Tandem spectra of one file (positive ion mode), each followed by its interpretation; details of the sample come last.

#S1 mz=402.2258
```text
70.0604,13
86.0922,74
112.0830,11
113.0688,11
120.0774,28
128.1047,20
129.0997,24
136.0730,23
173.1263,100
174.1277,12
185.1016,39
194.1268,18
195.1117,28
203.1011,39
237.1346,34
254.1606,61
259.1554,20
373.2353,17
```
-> Unknown. Eluted at 3.8 min.

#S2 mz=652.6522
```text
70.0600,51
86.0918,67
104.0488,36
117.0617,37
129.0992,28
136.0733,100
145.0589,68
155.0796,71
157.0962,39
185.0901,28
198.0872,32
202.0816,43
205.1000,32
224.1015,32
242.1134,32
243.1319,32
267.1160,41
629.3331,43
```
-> Fragments with one fitting formula: 104.0488 C7H6N+. Eluted at 4.0 min.

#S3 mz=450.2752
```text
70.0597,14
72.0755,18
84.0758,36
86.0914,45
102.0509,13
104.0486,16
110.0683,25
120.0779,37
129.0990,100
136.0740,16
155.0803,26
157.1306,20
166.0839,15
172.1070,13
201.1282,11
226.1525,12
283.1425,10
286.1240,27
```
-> Fragments with one fitting formula: 104.0486 C7H6N+. Eluted at 4.0 min.

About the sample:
Organism or sample type: Homo sapiens
MS platform: maXis
Sample: extract: ethyl acetate and methanol; method: Bruker maXis Impact II, C18 reversed-phase LC-MS/MS; clinical group: cystic fibrosis; material: sputum
Dataset: Longitudinal CF Sputum Samples
MassIVE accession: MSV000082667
